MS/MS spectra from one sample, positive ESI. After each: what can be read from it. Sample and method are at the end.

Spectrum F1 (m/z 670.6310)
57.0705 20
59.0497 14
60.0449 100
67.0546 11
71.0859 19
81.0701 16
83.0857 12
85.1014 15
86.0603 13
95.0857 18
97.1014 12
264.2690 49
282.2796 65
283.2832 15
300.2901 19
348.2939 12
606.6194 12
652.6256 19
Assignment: By mass alone: 97.1014 C7H13+, 95.0857 C7H11+, 86.0603 C4H8NO+, 85.1014 C6H13+, 83.0857 C6H11+, 81.0701 C6H9+, 71.0859 C5H11+, 67.0546 C5H7+, 60.0449 C2H6NO+, 59.0497 C3H7O+, 57.0705 C4H9+. Retention time: 392 s.

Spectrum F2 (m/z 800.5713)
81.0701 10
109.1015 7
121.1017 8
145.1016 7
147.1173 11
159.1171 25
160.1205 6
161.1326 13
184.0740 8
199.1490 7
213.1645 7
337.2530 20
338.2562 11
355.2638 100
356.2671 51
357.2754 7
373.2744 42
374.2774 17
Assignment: By mass alone: 161.1326 C12H17+, 159.1171 C12H15+, 147.1173 C11H15+, 145.1016 C11H13+, 121.1017 C9H13+, 109.1015 C8H13+, 81.0701 C6H9+. Retention time: 235 s.

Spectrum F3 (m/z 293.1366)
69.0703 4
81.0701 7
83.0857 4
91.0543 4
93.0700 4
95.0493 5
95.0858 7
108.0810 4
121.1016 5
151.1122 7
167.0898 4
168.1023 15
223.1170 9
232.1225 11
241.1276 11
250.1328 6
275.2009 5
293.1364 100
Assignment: The ion is C14H22NaO5+. Another ion of the same compound would help confirm this. Retention time: 199 s.

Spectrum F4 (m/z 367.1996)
57.0705 3 C4H9+
69.0703 2 C5H9+
81.0701 6 C6H9+
95.0858 6 C7H11+
105.0703 2 C8H9+
107.0860 5 C8H11+
109.1016 3 C8H13+
121.1017 4 C9H13+
131.0861 2 C10H11+
133.1018 3 C10H13+
145.1018 3 C11H13+
147.1174 4 C11H15+
167.1071 9 C10H15O2+
213.1644 2 C16H21+ (C4H7N2NaO3 lost)
287.2013 3 C19H27O2+ (CHN2NaO lost)
303.1965 8 C19H27O3+ (CHN2Na lost)
304.2003 2
367.1999 100 C20H28N2NaO3+ (precursor)
Assignment: Ion C20H28N2NaO3+, likely [M+Na]+ of C20H28N2O3; structure open. Another ion of the same compound would help confirm this. Retention time: 263 s.

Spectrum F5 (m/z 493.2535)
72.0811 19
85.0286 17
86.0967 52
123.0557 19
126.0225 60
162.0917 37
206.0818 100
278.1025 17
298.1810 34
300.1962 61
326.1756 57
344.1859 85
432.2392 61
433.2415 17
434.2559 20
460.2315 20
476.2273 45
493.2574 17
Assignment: Neutral losses: NH3 to 476.2273. By mass alone: 123.0557 C6H7N2O+, 86.0967 C5H12N+, 85.0286 C4H5O2+, 72.0811 C4H10N+. Commonly read as 86.0967 (leucine or isoleucine immonium), though other structures fit. Formula candidates: C25H37N2O8+ 0.29. Retention time: 172 s.

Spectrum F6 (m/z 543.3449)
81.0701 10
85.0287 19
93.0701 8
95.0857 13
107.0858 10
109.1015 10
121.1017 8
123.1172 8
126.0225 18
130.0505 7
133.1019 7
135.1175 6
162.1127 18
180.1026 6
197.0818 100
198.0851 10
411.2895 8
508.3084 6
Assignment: Formula candidates: C31H47N2O6+ 0.64; C28H51N2O6S+ 0.25. If right, neutral C31H43NO6, [M+NH4]+. If C31H47N2O6+: assigned ions: 508.3084 C31H42NO5+, 411.2895 C27H39O3+, 197.0818 C10H13O4+, 180.1026 C10H14NO2+, 162.1127 C7H16NO3+, 135.1175 C10H15+, 133.1019 C10H13+, 130.0505 C5H8NO3+, 123.1172 C9H15+, 121.1017 C9H13+, 109.1015 C8H13+, 107.0858 C8H11+, 95.0857 C7H11+, 93.0701 C7H9+, 85.0287 C4H5O2+, 81.0701 C6H9+. Retention time: 265 s.

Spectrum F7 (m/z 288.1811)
72.0811 36 C4H10N+
81.0702 42 C6H9+
86.0967 44 C5H12N+
93.0701 35 C7H9+ (C7H17NO5 lost)
95.0857 27 C7H11+ (C7H15NO5 lost)
107.0858 34 C8H11+ (C6H15NO5 lost)
109.1015 31 C8H13+ (C6H13NO5 lost)
119.0860 25 C9H11+ (C5H15NO5 lost)
121.1017 47 C9H13+ (C5H13NO5 lost)
126.0224 25
129.1030 22
131.0861 22 C10H11+ (C4H15NO5 lost)
145.1018 35 C11H13+ (C3H13NO5 lost)
157.0861 24 C8H13O3+ (C6H13NO2 lost)
164.0707 30
171.1175 15 C13H15+ (CH11NO5 lost)
209.1054 100 C11H15NO3+•
237.1488 26
Assignment: Best ion formula, uncertain: C14H26NO5+. Retention time: 156 s.

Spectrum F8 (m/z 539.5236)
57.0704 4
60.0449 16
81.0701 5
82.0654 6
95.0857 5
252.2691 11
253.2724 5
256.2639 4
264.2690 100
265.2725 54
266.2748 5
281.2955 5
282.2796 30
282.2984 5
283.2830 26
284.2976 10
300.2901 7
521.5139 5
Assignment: Probably Cer 34:1;O2, C34H67NO3, as [M+H]+. What was isolated is the M+1 isotope of that ion. Retention time: 446 s.

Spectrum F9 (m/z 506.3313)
72.0812 68 C4H10N+
81.0702 44 C6H9+
95.0857 52 C7H11+
107.0858 37 C8H11+
109.1016 37 C8H13+
118.0867 84 C5H12NO2+
121.1017 35 C9H13+
126.0225 50 C2H8NO3S+
133.1018 28 C10H13+
135.1174 34 C10H15+
147.1174 45 C11H15+
159.1172 35 C12H15+
161.1328 35 C12H17+
175.1487 27 C13H19+
201.1647 35 C15H21+
355.2637 100 C24H35O2+ (C5H13NO2S lost)
373.2739 43 C24H37O3+ (C5H11NOS lost)
506.3324 39 C29H48NO4S+ (precursor)
Assignment: [M+H-2H2O]+ of C29H51NO6S; a weak lead is 3alpha,7alpha-dihydroxy-5beta-cholestan-26-oyl taurine, CC(CCCC(C)C1CCC2C3C(O)CC4CC(O)CCC4(C)C3CCC12C)C(=O)NCCS(=O)(=O)O or something close to it. Class: Steroids and steroid derivatives. Retention time: 243 s.
Candidates for C29H51NO6S [M+H-2H2O]+, with the chance of each: 21% 3alpha,7alpha-dihydroxy-5beta-cholestan-26-oyl taurine, CC(CCCC(C)C1CCC2C3C(O)CC4CC(O)CCC4(C)C3CCC12C)C(=O)NCCS(=O)(=O)O | 79% none of these

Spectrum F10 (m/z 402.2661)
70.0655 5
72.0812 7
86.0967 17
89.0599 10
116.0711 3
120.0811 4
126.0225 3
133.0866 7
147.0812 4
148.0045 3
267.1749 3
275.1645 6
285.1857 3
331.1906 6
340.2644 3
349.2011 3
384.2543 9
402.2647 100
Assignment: By mass alone: 133.0866 C6H13O3+, 120.0811 C8H10N+, 116.0711 C5H10NO2+, 89.0599 C4H9O2+, 86.0967 C5H12N+, 72.0812 C4H10N+, 70.0655 C4H8N+. Commonly read as 133.0866 (polyethylene glycol unit), 120.0811 (phenylalanine immonium), 89.0599 (polyethylene glycol unit), though other structures fit. Retention time: 158 s.

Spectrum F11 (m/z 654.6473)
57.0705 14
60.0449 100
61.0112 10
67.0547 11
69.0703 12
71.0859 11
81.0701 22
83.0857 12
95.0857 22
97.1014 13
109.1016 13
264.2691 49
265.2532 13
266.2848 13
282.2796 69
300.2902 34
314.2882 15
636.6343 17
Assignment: By mass alone: 109.1016 C8H13+, 97.1014 C7H13+, 95.0857 C7H11+, 83.0857 C6H11+, 81.0701 C6H9+, 71.0859 C5H11+, 69.0703 C5H9+, 67.0547 C5H7+, 60.0449 C2H6NO+, 57.0705 C4H9+. Retention time: 404 s.

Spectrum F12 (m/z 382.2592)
70.0655 38 C4H8N+
81.0702 22 C6H9+
86.0967 62 C5H12N+
105.0702 18 C8H9+
107.0858 22 C8H11+
110.0717 20
116.0710 26 C5H10NO2+
120.0813 21 C8H10N+
126.0224 100
193.1234 20 C12H17O2+ (C9H19NO3 lost)
196.0978 19 C10H14NO3+ (C11H22O2 lost)
206.0489 22
265.1590 19 C19H21O+ (C2H15NO4 lost)
283.1700 31 C19H23O2+ (C2H13NO3 lost)
301.1552 20
311.1649 20
364.2483 20 C21H34NO4+ (H2O lost)
382.2595 77 C21H36NO5+ (precursor)
Assignment: Best ion formula, uncertain: C21H36NO5+. Retention time: 152 s.

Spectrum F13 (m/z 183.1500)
57.0705 13 C4H9+ (C6H10N2O lost)
72.0812 100 C4H10N+ (C6H9NO lost)
72.9375 12
73.0846 5
84.9600 23
90.9478 4
100.0760 20 C5H10NO+ (C5H9N lost)
102.9706 4
113.9642 21
123.0810 4
125.9868 3
131.9749 9
141.9593 7
142.0504 5
143.9974 5
156.1387 9 C9H18NO+ (HCN lost)
159.9695 7
Assignment: Ion C10H19N2O+, likely [M+H]+ of C10H18N2O; structure open. A better scan would help confirm this. Retention time: 174 s.

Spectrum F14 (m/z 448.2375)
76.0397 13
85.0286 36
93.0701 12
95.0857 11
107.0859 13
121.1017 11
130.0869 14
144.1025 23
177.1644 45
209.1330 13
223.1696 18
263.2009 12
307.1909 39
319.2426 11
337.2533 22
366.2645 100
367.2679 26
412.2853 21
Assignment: By mass alone: 144.1025 C7H14NO2+, 130.0869 C6H12NO2+, 121.1017 C9H13+, 107.0859 C8H11+, 95.0857 C7H11+, 93.0701 C7H9+, 85.0286 C4H5O2+, 76.0397 C2H6NO2+. Formula candidates: C21H38NO7S+ 0.19. Retention time: 200 s.

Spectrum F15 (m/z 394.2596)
81.0702 35 C6H9+
93.0702 33 C7H9+
95.0857 35 C7H11+
101.0600 21 C5H9O2+
105.0702 22 C8H9+
107.0858 31 C8H11+
109.1014 28 C8H13+
121.1016 20 C9H13+
126.0225 40
131.0862 19 C10H11+
133.1017 26 C10H13+
145.1016 20 C11H13+
209.1332 22 C16H17+ (C6H19NO5 lost)
211.1124 25 C15H15O+ (C7H21NO4 lost)
267.1747 100 C19H23O+ (C3H13NO4 lost)
268.1780 23
285.1857 33 C19H25O2+ (C3H11NO3 lost)
331.1910 60 C20H27O4+ (C2H9NO lost)
Assignment: The ion is C22H36NO5+. Class: Prenol lipids. A better scan would help confirm this. Retention time: 205 s.

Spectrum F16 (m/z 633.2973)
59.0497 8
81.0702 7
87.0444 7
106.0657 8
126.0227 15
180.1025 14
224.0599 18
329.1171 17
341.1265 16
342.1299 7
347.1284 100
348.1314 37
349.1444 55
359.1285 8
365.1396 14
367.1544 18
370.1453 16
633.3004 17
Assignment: By mass alone: 106.0657 C7H8N+, 87.0444 C4H7O2+, 81.0702 C6H9+, 59.0497 C3H7O+. Retention time: 267 s.

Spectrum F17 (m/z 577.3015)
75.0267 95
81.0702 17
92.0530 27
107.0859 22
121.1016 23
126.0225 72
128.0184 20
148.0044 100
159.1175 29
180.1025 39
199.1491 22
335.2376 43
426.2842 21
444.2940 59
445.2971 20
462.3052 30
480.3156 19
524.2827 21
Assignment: By mass alone: 159.1175 C12H15+, 121.1016 C9H13+, 107.0859 C8H11+, 81.0702 C6H9+. Retention time: 223 s.

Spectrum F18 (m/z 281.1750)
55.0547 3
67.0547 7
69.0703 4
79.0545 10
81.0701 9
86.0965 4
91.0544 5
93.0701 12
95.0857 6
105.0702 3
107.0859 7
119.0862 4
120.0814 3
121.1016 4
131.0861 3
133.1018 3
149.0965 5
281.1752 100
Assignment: By mass alone: 149.0965 C10H13O+, 133.1018 C10H13+, 131.0861 C10H11+, 121.1016 C9H13+, 120.0814 C8H10N+, 119.0862 C9H11+, 107.0859 C8H11+, 105.0702 C8H9+, 95.0857 C7H11+, 93.0701 C7H9+, 91.0544 C7H7+, 86.0965 C5H12N+, 81.0701 C6H9+, 79.0545 C6H7+, 69.0703 C5H9+, 67.0547 C5H7+, 55.0547 C4H7+. Commonly read as 120.0814 (phenylalanine immonium), 91.0544 (benzyl or tropylium), 86.0965 (leucine or isoleucine immonium), though other structures fit. Retention time: 158 s.

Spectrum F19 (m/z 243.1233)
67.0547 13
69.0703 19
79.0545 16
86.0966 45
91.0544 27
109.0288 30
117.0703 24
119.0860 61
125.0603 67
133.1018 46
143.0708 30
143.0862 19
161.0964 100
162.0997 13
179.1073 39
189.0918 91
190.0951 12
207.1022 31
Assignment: Neutral losses: 2 H2O to 207.1022, 3 H2O to 189.0918, CH2O2 + H2O to 179.1073. By mass alone: 143.0708 C7H11O3+, 133.1018 C10H13+, 125.0603 C7H9O2+, 119.0860 C9H11+, 109.0288 C6H5O2+, 91.0544 C7H7+, 86.0966 C5H12N+, 79.0545 C6H7+, 69.0703 C5H9+, 67.0547 C5H7+. Commonly read as 91.0544 (benzyl or tropylium), 86.0966 (leucine or isoleucine immonium), though other structures fit. Retention time: 155 s.

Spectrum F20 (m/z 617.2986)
148.0044 7
148.0762 100 C9H10NO+
149.0792 9
166.0867 47 C9H12NO2+
167.0901 5
180.1024 4 C10H14NO2+
273.1602 8 C16H21N2O2+
283.1447 4 C17H19N2O2+
291.1708 7 C16H23N2O3+
301.1552 22 C17H21N2O3+
302.1585 4
Assignment: Best ion formula, uncertain: C34H41N4O7+. A better scan would help confirm this. Retention time: 253 s.

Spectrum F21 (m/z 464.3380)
75.0267 22
81.0702 21 C6H9+
90.0552 28 C3H8NO2+
95.0857 20 C7H11+
107.0859 25 C8H11+
109.1015 17 C8H13+
121.1016 20 C9H13+
126.0225 100
135.1174 25 C10H15+
147.1174 15 C11H15+
149.1329 19 C11H17+
159.1170 14 C12H15+
161.1327 15 C12H17+
201.1647 21 C15H21+
208.0647 18
215.1797 21 C16H23+
413.3064 15
428.3176 27 C27H42NO3+ (2 H2O lost)
Assignment: The ion is C27H46NO5+. Class: Steroids and steroid derivatives. Retention time: 267 s.

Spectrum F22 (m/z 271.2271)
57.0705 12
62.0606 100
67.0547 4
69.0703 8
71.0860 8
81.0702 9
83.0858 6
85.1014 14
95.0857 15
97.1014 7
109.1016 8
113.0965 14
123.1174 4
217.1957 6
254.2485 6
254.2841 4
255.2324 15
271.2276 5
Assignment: Ion C16H31O3+, likely [M+H]+ of C16H30O3; structure open. Much of the strong signal is not assigned to this ion. Retention time: 315 s.

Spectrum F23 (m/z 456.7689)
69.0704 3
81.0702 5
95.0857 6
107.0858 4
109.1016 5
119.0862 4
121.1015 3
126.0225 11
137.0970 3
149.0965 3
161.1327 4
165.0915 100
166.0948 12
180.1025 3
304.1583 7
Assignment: By mass alone: 109.1016 C8H13+, 95.0857 C7H11+. Retention time: 242 s.

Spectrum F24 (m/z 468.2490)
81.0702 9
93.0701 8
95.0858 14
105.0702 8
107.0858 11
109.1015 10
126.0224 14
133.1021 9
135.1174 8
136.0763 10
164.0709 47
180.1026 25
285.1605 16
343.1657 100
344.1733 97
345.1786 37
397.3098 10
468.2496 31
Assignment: By mass alone: 136.0763 C8H10NO+, 135.1174 C10H15+, 133.1021 C10H13+, 109.1015 C8H13+, 107.0858 C8H11+, 105.0702 C8H9+, 95.0858 C7H11+, 93.0701 C7H9+, 81.0702 C6H9+. Retention time: 269 s.

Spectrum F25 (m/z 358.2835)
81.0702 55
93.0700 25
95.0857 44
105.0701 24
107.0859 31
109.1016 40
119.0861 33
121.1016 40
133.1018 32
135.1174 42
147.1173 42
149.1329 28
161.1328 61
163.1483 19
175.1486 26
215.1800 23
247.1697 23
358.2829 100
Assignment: By mass alone: 163.1483 C12H19+, 161.1328 C12H17+, 149.1329 C11H17+, 147.1173 C11H15+, 135.1174 C10H15+, 133.1018 C10H13+, 121.1016 C9H13+, 119.0861 C9H11+, 109.1016 C8H13+, 107.0859 C8H11+, 105.0701 C8H9+, 95.0857 C7H11+, 93.0700 C7H9+, 81.0702 C6H9+. Retention time: 261 s.

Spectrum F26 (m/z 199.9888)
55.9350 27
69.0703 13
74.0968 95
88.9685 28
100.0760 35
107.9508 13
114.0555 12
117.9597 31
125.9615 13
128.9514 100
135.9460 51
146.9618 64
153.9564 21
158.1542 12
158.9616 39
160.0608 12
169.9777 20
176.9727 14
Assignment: Likely inorganic or metal-containing ion. Retention time: 315 s.

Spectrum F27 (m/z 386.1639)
81.0701 3
107.0494 6 C7H7O+
109.1015 4 C8H13+
126.0224 9 C2H8NO3S+
147.0809 14 C10H11O+
165.0914 100 C10H13O2+
166.0947 12
180.1024 11 C10H14NO2+
229.1590 7 C16H21O+ (C2H7NO5S lost)
234.0798 13 C9H16NO4S+ (C9H12O2 lost)
251.1798 4
261.1350 4
261.1490 8 C16H21O3+ (C2H7NO3S lost)
269.1905 6
275.1646 15 C17H23O3+ (CH5NO3S lost)
276.1683 3
315.1960 7
333.2064 5
Assignment: [M+H]+ of C18H27NO6S; best candidate, uncertain: alpha-CEHC taurine, Cc1c(C)c2c(c(C)c1O)CCC(C)(CCC(=O)NCCS(=O)(=O)O)O2. Retention time: 171 s.
Candidates for C18H27NO6S [M+H]+, with the chance of each: 65% alpha-CEHC taurine, Cc1c(C)c2c(c(C)c1O)CCC(C)(CCC(=O)NCCS(=O)(=O)O)O2 | 35% none of these

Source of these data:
Species: Mus musculus
Instrument: Q-Exactive
This injection: material: feces
Data set: assorted dataset
